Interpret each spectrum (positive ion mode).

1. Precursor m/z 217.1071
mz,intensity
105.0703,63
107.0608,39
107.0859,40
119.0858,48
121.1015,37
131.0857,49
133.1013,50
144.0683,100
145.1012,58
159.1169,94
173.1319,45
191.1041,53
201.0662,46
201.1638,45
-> By mass alone: 107.0859 C8H11+, 107.0608 C6H7N2+. Elutes at 537 s.

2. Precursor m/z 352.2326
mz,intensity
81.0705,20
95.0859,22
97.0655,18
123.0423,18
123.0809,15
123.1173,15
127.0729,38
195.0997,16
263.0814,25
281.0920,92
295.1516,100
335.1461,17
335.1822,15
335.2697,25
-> By mass alone: 123.1173 C9H15+, 123.0809 C8H11O+, 97.0655 C6H9O+, 95.0859 C7H11+, 81.0705 C6H9+. Elutes at 533 s.

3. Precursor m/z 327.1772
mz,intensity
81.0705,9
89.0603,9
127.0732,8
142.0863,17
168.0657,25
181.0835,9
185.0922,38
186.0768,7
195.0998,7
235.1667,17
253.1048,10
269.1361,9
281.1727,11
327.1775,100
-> Mass differences fit CH2O2 to 281.1727. By mass alone: 142.0863 C7H12NO2+, 89.0603 C4H9O2+, 81.0705 C6H9+. Commonly read as 89.0603 (polyethylene glycol unit), though other structures fit. Elutes at 515 s.

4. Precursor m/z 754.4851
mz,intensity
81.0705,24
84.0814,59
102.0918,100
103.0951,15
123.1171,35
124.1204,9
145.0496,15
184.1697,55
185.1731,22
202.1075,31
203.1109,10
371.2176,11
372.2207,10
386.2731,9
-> By mass alone: 145.0496 C6H9O4+, 123.1171 C9H15+, 102.0918 C5H12NO+, 84.0814 C5H10N+, 81.0705 C6H9+. Commonly read as 84.0814 (lysine or pipecolate immonium), though other structures fit. Formula candidates: C39H68N3O11+ (score 0.11, explains 80%). Elutes at 519 s.

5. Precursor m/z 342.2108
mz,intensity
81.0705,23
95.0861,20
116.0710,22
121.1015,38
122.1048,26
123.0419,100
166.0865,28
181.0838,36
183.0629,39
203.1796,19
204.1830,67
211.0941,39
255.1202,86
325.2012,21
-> By mass alone: 121.1015 C9H13+, 116.0710 C5H10NO2+, 95.0861 C7H11+, 81.0705 C6H9+. Elutes at 536 s.

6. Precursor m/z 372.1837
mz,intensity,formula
70.0660,30,C4H8N+
81.0706,29,C6H9+
84.0814,18,C5H10N+
86.0971,100,C5H12N+
95.0861,29,C7H11+
102.0917,36,C5H12NO+
116.0709,79,C5H10NO2+
116.1073,67,C6H14NO+
123.1171,29,C9H15+
125.0966,18,C8H13O+
159.1169,69,C12H15+
187.1484,34,C14H19+
233.1536,36,C15H21O2+
294.2427,30,
-> Best ion formula, uncertain: C18H30NO5S+. This ion alone may not settle the call. Confidence 0.81. Elutes at 527 s.

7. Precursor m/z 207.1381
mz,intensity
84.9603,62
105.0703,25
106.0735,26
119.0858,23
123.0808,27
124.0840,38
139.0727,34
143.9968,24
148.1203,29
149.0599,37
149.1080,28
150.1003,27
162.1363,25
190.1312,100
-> By mass alone: 149.1080 C9H13N2+, 123.0808 C8H11O+, 119.0858 C9H11+, 105.0703 C8H9+. Elutes at 532 s.

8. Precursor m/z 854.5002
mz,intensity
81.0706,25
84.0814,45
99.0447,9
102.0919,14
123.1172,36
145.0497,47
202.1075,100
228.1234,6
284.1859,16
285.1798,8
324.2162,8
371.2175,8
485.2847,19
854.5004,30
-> By mass alone: 145.0497 C6H9O4+, 123.1172 C9H15+, 102.0919 C5H12NO+, 99.0447 C5H7O2+, 84.0814 C5H10N+, 81.0706 C6H9+. Commonly read as 84.0814 (lysine or pipecolate immonium), though other structures fit. Elutes at 526 s.

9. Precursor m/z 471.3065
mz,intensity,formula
81.0705,17,C6H9+
84.0450,7,C4H6NO+
84.0814,6,C5H10N+
85.0654,8,C5H9O+
102.0918,5,C5H12NO+
123.1171,23,C9H15+
145.0496,15,C6H9O4+
162.0762,9,C6H12NO4+
202.1075,36,C9H16NO4+
302.1960,4,C15H28NO5+
324.2170,17,C18H30NO4+
331.1863,8,C15H27N2O6+
371.2177,34,C18H31N2O6+
471.3066,100,C24H43N2O7+ (precursor)
-> Best ion formula, uncertain: C24H43N2O7+. Confidence 0.78. Elutes at 538 s.

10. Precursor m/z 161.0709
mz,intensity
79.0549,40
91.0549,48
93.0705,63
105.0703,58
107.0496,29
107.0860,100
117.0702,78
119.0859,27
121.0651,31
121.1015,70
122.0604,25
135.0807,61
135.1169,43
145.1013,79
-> Best ion formula, uncertain: C9H9N2O+. Much of the strong signal is not assigned to this ion. Elutes at 529 s.

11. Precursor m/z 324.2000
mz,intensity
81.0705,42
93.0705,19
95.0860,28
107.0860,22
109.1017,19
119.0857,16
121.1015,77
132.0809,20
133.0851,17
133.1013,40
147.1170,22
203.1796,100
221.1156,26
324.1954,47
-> By mass alone: 147.1170 C11H15+, 133.1013 C10H13+, 132.0809 C9H10N+, 121.1015 C9H13+, 119.0857 C9H11+, 109.1017 C8H13+, 107.0860 C8H11+, 95.0860 C7H11+, 93.0705 C7H9+, 81.0705 C6H9+. Formula candidates: C18H30NO2S+ (score 0.33, explains 87%). Elutes at 537 s.

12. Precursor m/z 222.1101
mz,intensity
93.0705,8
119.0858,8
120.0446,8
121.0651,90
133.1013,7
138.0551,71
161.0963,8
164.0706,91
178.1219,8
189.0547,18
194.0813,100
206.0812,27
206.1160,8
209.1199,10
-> Ion formula C10H17NNaO3+; adduct and structure open. This ion alone may not settle the call. Elutes at 529 s.

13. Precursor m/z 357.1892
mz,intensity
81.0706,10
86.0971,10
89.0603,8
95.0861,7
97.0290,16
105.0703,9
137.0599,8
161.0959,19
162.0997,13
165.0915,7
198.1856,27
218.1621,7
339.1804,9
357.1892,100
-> Mass differences fit H2O to 339.1804. By mass alone: 165.0915 C10H13O2+, 161.0959 C11H13O+, 105.0703 C8H9+, 97.0290 C5H5O2+, 95.0861 C7H11+, 89.0603 C4H9O2+, 86.0971 C5H12N+. Commonly read as 89.0603 (polyethylene glycol unit), 86.0971 (leucine or isoleucine immonium), though other structures fit. Elutes at 542 s.

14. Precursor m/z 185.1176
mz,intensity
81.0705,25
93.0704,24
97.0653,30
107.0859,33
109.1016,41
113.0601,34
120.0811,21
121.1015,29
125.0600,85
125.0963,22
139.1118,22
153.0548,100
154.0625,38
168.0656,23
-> Mass differences fit CH2O2 to 139.1118, C2H4O2 to 125.0963, CH2O2 + H2O to 121.1015. By mass alone: 139.1118 C9H15O+, 125.0963 C8H13O+, 125.0600 C7H9O2+, 121.1015 C9H13+, 120.0811 C8H10N+, 113.0601 C6H9O2+, 109.1016 C8H13+, 107.0859 C8H11+, 97.0653 C6H9O+, 93.0704 C7H9+, 81.0705 C6H9+. Commonly read as 120.0811 (phenylalanine immonium), though other structures fit. Elutes at 531 s.

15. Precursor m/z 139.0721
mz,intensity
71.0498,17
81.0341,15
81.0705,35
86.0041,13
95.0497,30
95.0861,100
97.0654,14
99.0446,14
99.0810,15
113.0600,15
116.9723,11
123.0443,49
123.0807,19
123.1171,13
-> By mass alone: 99.0810 C6H11O+. Elutes at 521 s.

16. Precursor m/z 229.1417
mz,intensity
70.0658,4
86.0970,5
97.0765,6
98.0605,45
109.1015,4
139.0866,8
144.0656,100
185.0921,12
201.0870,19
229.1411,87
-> By mass alone: 97.0765 C5H9N2+, 86.0970 C5H12N+. Elutes at 526 s.

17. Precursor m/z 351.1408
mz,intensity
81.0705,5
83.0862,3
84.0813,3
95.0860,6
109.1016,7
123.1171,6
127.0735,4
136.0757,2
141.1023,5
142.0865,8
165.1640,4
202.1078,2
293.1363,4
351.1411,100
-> By mass alone: 165.1640 C12H21+, 142.0865 C7H12NO2+, 141.1023 C7H13N2O+, 136.0757 C8H10NO+, 123.1171 C9H15+, 109.1016 C8H13+, 95.0860 C7H11+, 84.0813 C5H10N+, 81.0705 C6H9+. Commonly read as 136.0757 (tyrosine immonium), 84.0813 (lysine or pipecolate immonium), though other structures fit. Formula candidates: C14H19N6O5+ (score 0.24, explains 85%). Elutes at 525 s.

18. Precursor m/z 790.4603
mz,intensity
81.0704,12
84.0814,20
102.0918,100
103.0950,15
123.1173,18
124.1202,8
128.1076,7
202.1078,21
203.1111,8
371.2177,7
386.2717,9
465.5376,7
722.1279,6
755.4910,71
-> By mass alone: 128.1076 C7H14NO+, 123.1173 C9H15+, 102.0918 C5H12NO+, 84.0814 C5H10N+, 81.0704 C6H9+. Commonly read as 84.0814 (lysine or pipecolate immonium), though other structures fit. Elutes at 522 s.

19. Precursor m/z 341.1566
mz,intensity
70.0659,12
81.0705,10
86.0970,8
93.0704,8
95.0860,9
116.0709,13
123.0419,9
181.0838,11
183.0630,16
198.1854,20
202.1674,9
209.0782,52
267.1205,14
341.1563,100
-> By mass alone: 116.0709 C5H10NO2+, 95.0860 C7H11+, 93.0704 C7H9+, 86.0970 C5H12N+, 81.0705 C6H9+. Commonly read as 86.0970 (leucine or isoleucine immonium), though other structures fit. Elutes at 522 s.

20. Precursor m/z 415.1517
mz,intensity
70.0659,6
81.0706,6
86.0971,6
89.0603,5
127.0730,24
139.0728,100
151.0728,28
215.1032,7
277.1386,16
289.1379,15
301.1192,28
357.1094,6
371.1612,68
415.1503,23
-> By mass alone: 89.0603 C4H9O2+, 86.0971 C5H12N+. Elutes at 541 s.

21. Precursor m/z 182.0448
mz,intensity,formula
80.0501,5,C5H6N+
84.0450,36,C4H6NO+ loss of C4H2O3
95.0860,4,
109.1016,24,
112.0396,100,C5H6NO2+ loss of C3H2O2
137.0962,24,
165.0911,10,
182.0450,15,C8H8NO4+ (precursor)
-> Tentatively Clavulanic acid, O=C(O)C1C(=CCO)OC2CC(=O)N21 or a related isomer (C8H9NO5, [M+H-H2O]+). This ion alone may not settle the call. Confidence 0.51. Elutes at 528 s.

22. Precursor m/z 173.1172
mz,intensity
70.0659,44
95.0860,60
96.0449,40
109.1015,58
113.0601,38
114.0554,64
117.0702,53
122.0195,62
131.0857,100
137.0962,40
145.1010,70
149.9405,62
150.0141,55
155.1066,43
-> Mass differences fit H2O to 155.1066, 2 H2O to 137.0962, CH2O2 + H2O to 109.1015. By mass alone: 155.1066 C9H15O2+, 114.0554 C5H8NO2+, 113.0601 C6H9O2+, 109.1015 C8H13+, 95.0860 C7H11+. Elutes at 517 s.

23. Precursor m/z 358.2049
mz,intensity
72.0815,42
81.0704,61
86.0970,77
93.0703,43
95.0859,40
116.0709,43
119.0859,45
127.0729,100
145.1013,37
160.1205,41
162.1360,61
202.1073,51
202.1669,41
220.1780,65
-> By mass alone: 145.1013 C11H13+, 119.0859 C9H11+, 116.0709 C5H10NO2+, 95.0859 C7H11+, 93.0703 C7H9+, 86.0970 C5H12N+, 81.0704 C6H9+. Commonly read as 86.0970 (leucine or isoleucine immonium), though other structures fit. Elutes at 519 s.

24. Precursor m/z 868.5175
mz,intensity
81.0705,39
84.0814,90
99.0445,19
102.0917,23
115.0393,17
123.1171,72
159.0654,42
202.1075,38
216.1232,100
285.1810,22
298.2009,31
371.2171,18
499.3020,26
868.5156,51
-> By mass alone: 159.0654 C7H11O4+, 123.1171 C9H15+, 115.0393 C5H7O3+, 102.0917 C5H12NO+, 99.0445 C5H7O2+, 84.0814 C5H10N+, 81.0705 C6H9+. Commonly read as 84.0814 (lysine or pipecolate immonium), though other structures fit. Elutes at 534 s.

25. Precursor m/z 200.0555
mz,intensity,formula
84.0451,31,C4H6NO+
86.0607,45,C4H8NO+
95.0861,8,
96.0449,100,C5H6NO+
109.1016,28,
110.0604,14,C6H8NO+ loss of C2H2O4
111.0444,11,C6H7O2+ loss of C2H3NO3
112.0397,48,C5H6NO2+ loss of C3H4O3
130.0501,16,C5H8NO3+ loss of C3H2O2
137.0962,36,
138.0550,18,C7H8NO2+ loss of CH2O3
146.9615,8,
154.1227,25,
165.0911,29,
-> Tentatively Clavulanic acid, O=C(O)C1C(=CCO)OC2CC(=O)N21 or a related isomer (C8H9NO5, [M+H]+). Confidence 0.64. Elutes at 533 s.
Structure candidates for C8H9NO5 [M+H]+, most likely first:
Clavulanic acid, O=C(O)C1C(=CCO)OC2CC(=O)N21: 0.44
2-(prop-2-ynoylamino)pentanedioic acid, C#CC(=O)NC(CCC(=O)O)C(=O)O: 0.25
none of these: 0.31

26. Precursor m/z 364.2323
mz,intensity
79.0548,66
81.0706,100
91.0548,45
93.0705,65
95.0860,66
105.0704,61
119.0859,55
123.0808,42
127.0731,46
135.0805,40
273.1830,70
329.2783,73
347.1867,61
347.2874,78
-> By mass alone: 135.0805 C9H11O+, 123.0808 C8H11O+, 119.0859 C9H11+, 105.0704 C8H9+, 95.0860 C7H11+, 93.0705 C7H9+, 91.0548 C7H7+, 81.0706 C6H9+, 79.0548 C6H7+. Commonly read as 91.0548 (benzyl or tropylium), though other structures fit. Elutes at 531 s.

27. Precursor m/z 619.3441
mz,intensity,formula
81.0705,29,C6H9+
84.0814,32,C5H10N+
99.0445,25,C5H7O2+
102.0919,18,C5H12NO+
115.0393,19,C5H7O3+
123.1171,39,C9H15+
145.0497,11,C6H9O4+
159.0653,39,C7H11O4+
202.1074,14,C9H16NO4+
216.1232,100,C10H18NO4+
340.2116,11,
358.2221,21,
405.2235,32,C18H33N2O8+
619.3438,87,C30H47N6O8+ (precursor)
-> Best ion formula, uncertain: C30H47N6O8+. This spectrum alone may not be enough to confirm it. Confidence 0.64. Elutes at 517 s.

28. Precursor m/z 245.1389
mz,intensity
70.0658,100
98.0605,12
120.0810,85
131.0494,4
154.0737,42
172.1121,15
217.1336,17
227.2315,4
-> By mass alone: 172.1121 C12H14N+, 120.0810 C8H10N+, 98.0605 C5H8NO+. Commonly read as 120.0810 (phenylalanine immonium), though other structures fit. Elutes at 522 s.

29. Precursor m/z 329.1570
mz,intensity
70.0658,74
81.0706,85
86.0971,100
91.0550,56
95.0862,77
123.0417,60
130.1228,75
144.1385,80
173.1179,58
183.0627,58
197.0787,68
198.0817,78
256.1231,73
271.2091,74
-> By mass alone: 173.1179 C9H17O3+, 144.1385 C8H18NO+, 130.1228 C7H16NO+, 95.0862 C7H11+, 86.0971 C5H12N+. Commonly read as 86.0971 (leucine or isoleucine immonium), though other structures fit. Elutes at 528 s.

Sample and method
Organism listed for the study: Streptomyces
Instrument: Q Exactive
Study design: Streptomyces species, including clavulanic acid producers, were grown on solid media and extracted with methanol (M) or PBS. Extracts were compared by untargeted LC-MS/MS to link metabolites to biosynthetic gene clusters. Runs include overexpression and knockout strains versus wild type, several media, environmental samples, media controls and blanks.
Extract: methanol
Study: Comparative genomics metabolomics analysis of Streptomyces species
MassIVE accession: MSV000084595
